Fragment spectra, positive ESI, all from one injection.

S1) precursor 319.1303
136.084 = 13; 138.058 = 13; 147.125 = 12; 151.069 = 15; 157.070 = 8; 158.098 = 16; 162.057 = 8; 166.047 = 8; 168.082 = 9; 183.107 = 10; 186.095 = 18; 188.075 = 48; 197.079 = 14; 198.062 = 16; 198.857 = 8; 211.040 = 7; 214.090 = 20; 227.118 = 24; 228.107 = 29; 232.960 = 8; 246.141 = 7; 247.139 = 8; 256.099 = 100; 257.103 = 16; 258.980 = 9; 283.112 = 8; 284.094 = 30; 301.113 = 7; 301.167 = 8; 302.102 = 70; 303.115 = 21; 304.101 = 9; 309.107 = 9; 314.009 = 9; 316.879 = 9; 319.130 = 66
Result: Ion formula probably C16H19N2O5+. A better scan would help confirm this. RT = 191 s

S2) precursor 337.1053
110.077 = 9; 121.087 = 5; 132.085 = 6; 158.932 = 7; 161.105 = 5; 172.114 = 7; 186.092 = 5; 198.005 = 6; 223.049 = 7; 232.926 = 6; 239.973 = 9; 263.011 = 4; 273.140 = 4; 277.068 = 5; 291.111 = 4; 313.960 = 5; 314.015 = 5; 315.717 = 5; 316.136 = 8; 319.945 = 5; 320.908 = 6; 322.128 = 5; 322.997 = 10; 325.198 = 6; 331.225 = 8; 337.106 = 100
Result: Ion formula probably C18H18NaO5+. Another ion of the same compound would help confirm this. RT = 197 s

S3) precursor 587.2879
120.087 = 4; 164.073 = 5; 217.130 = 4; 229.159 = 3; 240.113 = 4; 254.096 = 3; 265.063 = 4 [C15H9N2O3+]; 270.110 = 3; 273.147 = 4; 284.090 = 3; 285.158 = 6; 339.966 = 3; 342.717 = 3; 343.166 = 100 [C19H23N2O4+]; 344.169 = 14; 344.195 = 5 [C19H26N3O3+]; 347.005 = 3; 370.880 = 3; 399.099 = 3; 413.665 = 4; 426.110 = 6; 438.826 = 3; 451.303 = 5; 454.798 = 3; 464.195 = 6; 466.703 = 4; 493.740 = 4; 506.980 = 3; 507.526 = 3; 538.173 = 4; 547.027 = 4; 565.950 = 4; 570.256 = 3; 584.128 = 4; 585.289 = 4; 587.292 = 31
Result: Ion formula probably C33H39N4O6+. (p = 0.88). RT = 212 s.
Chance of each structure for C33H38N4O6 [M+H]+: Phycourobilin, C=CC1=C(C)C(CC2=NC(=Cc3[nH]c(CC4NC(=O)C(C)=C4C=C)c(C)c3CCC(=O)O)C(CCC(=O)O)=C2C)NC1=O (10%); other (90%)

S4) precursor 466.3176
81.074 = 7; 126.032 = 9; 135.120 = 11; 145.103 = 7; 147.112 = 7; 157.099 = 10; 159.121 = 7; 171.123 = 14; 176.160 = 7; 183.125 = 9; 184.124 = 8; 189.163 = 8 [C14H21+]; 201.172 = 10; 209.138 = 8 [C9H21O5+]; 210.131 = 9; 211.155 = 17; 215.184 = 18; 227.141 = 8; 241.201 = 7; 293.229 = 7; 296.207 = 7 [C13H30NO6+]; 319.243 = 15 [C24H31+]; 320.241 = 8 [C16H34NO5+]; 337.252 = 27 [C24H33O+]; 338.254 = 15 [C16H36NO6+]; 412.284 = 100 [C26H38NO3+]; 413.287 = 34; 430.298 = 79 [C26H40NO4+]; 431.304 = 15; 432.304 = 13; 443.053 = 8; 448.107 = 7; 448.303 = 25 [C26H42NO5+]; 449.305 = 10; 464.244 = 13; 464.283 = 33
Result: [M+H]+ of C26H43NO6; best candidate, uncertain: glycocholic acid, CC(CCC(=O)NCC(=O)O)C1CCC2C3C(O)CC4CC(O)CCC4(C)C3CC(O)C12C. Likely class: Steroids and steroid derivatives. (p = 0.65). RT = 251 s.
Chance of each structure for C26H43NO6 [M+H]+: glycocholic acid, CC(CCC(=O)NCC(=O)O)C1CCC2C3C(O)CC4CC(O)CCC4(C)C3CC(O)C12C (65%); CC(CCC(=O)NCC(=O)O)C1CCC2C3(O)CCC4CC(O)CCC4(C)C3CC(O)C12C (4%); other (31%)

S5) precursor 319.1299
134.993 = 5; 136.087 = 5; 159.038 = 5; 162.060 = 6; 166.051 = 7; 167.053 = 5; 174.978 = 6; 175.097 = 7 [C8H15O4+]; 184.035 = 5; 186.002 = 5; 187.182 = 5; 188.073 = 10; 196.128 = 7; 196.871 = 6; 197.065 = 5; 208.973 = 6; 214.091 = 14; 229.111 = 5; 246.140 = 5; 256.100 = 26; 272.178 = 5; 274.112 = 11; 278.934 = 5; 279.042 = 5; 284.089 = 21; 286.098 = 7; 287.705 = 5; 291.877 = 5; 299.143 = 12; 301.129 = 5; 302.103 = 100 [C16H16NO5+]; 303.096 = 5 [C15H15N2O5+]; 315.987 = 8; 317.154 = 7; 317.210 = 5; 319.129 = 21 [C16H19N2O5+ (precursor)]
Result: Ion formula probably C16H19N2O5+. A better scan would help confirm this. (p = 0.79). RT = 197 s

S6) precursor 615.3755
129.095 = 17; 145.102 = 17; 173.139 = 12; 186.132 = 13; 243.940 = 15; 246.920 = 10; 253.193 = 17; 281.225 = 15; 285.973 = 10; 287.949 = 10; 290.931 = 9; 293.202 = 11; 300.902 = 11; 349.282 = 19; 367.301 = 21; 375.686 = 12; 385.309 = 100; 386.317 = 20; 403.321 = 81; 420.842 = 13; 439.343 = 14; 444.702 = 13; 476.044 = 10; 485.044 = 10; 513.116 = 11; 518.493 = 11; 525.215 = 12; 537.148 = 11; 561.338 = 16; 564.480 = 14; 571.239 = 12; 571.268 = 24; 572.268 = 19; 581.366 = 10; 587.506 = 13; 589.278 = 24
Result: Ion formula probably C32H55O11+. RT = 245 s

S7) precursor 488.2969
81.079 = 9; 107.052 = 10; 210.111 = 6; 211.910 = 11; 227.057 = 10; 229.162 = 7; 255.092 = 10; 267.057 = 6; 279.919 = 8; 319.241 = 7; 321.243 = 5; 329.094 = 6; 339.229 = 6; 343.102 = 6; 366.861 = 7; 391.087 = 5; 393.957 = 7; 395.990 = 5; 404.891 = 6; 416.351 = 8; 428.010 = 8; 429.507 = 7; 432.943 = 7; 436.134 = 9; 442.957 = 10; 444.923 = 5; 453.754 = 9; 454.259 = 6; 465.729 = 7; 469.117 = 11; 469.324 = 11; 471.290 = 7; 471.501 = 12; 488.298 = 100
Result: Ion formula probably C26H43NNaO6+. A better scan would help confirm this. RT = 250 s

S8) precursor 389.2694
95.088 = 3; 119.089 = 4; 133.105 = 5; 143.090 = 3; 145.104 = 4; 155.090 = 5; 157.104 = 5; 169.103 = 4; 171.118 = 4 [C13H15+]; 175.112 = 4; 183.120 = 5; 193.124 = 4; 195.142 = 3; 197.133 = 5 [C15H17+]; 209.136 = 4; 211.149 = 7 [C16H19+]; 223.148 = 4; 225.165 = 6 [C17H21+]; 227.146 = 5; 241.161 = 6; 243.143 = 5; 245.157 = 16; 246.157 = 4; 253.162 = 6; 271.171 = 14 [C18H23O2+]; 297.185 = 5; 311.204 = 8; 317.228 = 11 [C24H29+]; 335.238 = 37 [C24H31O+]; 336.240 = 10; 353.249 = 100 [C24H33O2+]; 354.249 = 21; 355.257 = 4; 371.259 = 68 [C24H35O3+]; 372.262 = 13; 389.269 = 73 [C24H37O4+ (precursor)]
Result: Likely 7-Ketodeoxycholic acid, CC(CCC(=O)O)C1CCC2C3C(=O)CC4CC(O)CCC4(C)C3CC(O)C12C (C24H38O5, [M+H-H2O]+). Likely class: Steroids and steroid derivatives. (p = 0.71). RT = 253 s.
Chance of each structure: 7-Ketodeoxycholic acid, CC(CCC(=O)O)C1CCC2C3C(=O)CC4CC(O)CCC4(C)C3CC(O)C12C as [M+H-H2O]+ (71%); CC(CCC(=O)O)C1CCC2C3=CCC4CC(O)CCC4(C)C3=CC(O)C21C as [M+H]+ (4%); other (25%)

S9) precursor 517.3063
109.108 = 6; 126.025 = 18; 147.119 = 6 [C8H19S+]; 159.117 = 7 [C12H15+]; 162.143 = 6; 169.100 = 5; 171.120 = 7 [C10H19S+]; 171.975 = 7; 177.020 = 5 [C9H5O4+]; 185.132 = 8 [C14H17+]; 197.133 = 8 [C15H17+]; 199.056 = 6; 209.137 = 6 [C13H21S+]; 227.142 = 18 [C16H19O+]; 227.178 = 7 [C17H23+]; 293.229 = 6 [C19H33S+]; 295.243 = 10; 319.241 = 8; 337.255 = 15; 352.161 = 12; 355.267 = 5 [C21H39O2S+]; 364.031 = 5; 365.914 = 5; 371.922 = 5; 398.751 = 6; 402.098 = 6; 404.399 = 6; 460.145 = 6; 462.269 = 100 [C26H40NO4S+]; 463.267 = 39; 463.685 = 5; 480.275 = 38; 481.271 = 6; 483.283 = 6; 498.291 = 9; 506.217 = 7
Result: Ion formula probably C29H45N2O4S+. A better scan would help confirm this. (p = 0.69). RT = 225 s.
Chance of each structure for C29H44N2O4S [M+H]+: CC(CCC(=O)NN=Cc1cccs1)C1CCC2C3C(O)CC4CC(O)CCC4(C)C3CC(O)C12C (25%); other (75%)

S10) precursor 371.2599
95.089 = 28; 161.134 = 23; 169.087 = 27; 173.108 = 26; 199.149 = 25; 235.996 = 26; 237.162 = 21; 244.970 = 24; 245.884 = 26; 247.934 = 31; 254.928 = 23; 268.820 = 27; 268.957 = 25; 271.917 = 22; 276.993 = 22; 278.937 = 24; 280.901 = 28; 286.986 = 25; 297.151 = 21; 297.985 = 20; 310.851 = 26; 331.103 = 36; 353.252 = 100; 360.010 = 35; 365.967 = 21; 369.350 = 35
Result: The ion is C24H35O3+. A better scan would help confirm this. Much of the strong signal is not assigned to this ion. RT = 232 s

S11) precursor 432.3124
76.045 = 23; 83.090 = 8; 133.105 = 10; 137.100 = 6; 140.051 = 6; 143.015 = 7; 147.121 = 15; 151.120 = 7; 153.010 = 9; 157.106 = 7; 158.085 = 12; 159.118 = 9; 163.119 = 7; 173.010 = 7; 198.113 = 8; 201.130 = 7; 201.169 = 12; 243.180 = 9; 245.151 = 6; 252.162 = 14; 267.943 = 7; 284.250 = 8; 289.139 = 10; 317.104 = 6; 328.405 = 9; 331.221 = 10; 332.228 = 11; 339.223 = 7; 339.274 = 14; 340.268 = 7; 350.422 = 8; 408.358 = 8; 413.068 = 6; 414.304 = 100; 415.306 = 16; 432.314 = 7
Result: The ion is C26H42NO4+. RT = 244 s

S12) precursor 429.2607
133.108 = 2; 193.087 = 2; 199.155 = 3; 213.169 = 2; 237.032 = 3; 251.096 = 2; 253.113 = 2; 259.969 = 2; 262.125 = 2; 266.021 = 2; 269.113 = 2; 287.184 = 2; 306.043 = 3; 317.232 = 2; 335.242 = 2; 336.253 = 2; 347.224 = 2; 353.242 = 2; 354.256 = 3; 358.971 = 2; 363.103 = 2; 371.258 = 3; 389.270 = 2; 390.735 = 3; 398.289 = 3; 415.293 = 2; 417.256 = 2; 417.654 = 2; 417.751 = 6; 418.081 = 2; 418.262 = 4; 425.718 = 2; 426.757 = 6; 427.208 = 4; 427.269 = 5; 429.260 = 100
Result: Ion formula probably C24H38NaO5+. A better scan would help confirm this. RT = 253 s

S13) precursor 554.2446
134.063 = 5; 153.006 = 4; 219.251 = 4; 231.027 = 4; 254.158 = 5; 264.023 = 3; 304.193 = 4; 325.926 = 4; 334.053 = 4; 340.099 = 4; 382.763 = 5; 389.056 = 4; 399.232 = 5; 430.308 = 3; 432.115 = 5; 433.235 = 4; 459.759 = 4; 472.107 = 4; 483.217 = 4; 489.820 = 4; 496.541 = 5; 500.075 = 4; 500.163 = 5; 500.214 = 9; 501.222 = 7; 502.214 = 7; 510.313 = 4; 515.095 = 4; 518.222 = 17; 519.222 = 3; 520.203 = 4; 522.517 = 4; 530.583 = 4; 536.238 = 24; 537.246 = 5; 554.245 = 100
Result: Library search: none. Tentative formulas, best first: C31H35F3N3OS+ (65% of fragment height). Precursor loses 2 H2O to 518.222, 3 H2O to 500.214. RT = 227 s

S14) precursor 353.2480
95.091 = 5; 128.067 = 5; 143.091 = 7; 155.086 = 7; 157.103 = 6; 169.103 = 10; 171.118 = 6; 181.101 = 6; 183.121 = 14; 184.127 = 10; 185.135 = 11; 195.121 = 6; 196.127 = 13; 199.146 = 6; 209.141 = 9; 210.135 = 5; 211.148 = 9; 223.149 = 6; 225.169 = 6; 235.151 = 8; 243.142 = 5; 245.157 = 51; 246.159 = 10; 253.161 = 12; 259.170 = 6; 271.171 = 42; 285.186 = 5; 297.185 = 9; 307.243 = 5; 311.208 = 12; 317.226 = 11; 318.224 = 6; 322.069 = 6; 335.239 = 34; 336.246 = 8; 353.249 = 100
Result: The ion is C24H33O2+. A better scan would help confirm this. RT = 254 s

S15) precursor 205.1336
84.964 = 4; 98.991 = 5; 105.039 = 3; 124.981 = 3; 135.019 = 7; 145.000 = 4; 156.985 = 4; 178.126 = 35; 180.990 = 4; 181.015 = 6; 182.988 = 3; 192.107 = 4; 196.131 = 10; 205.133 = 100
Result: Ion formula probably C12H17N2O+. A better scan would help confirm this. RT = 183 s

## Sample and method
Species: Homo sapiens
MS platform: impact
Study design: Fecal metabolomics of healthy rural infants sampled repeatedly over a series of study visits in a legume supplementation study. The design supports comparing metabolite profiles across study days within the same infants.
Run details: method: C18 reverse phase, ESI positive, Maxis Impact HD; extract: ethanol-water (9:1); time: day 12; material: feces; clinical group: healthy
Data set: Malawi Legume Study
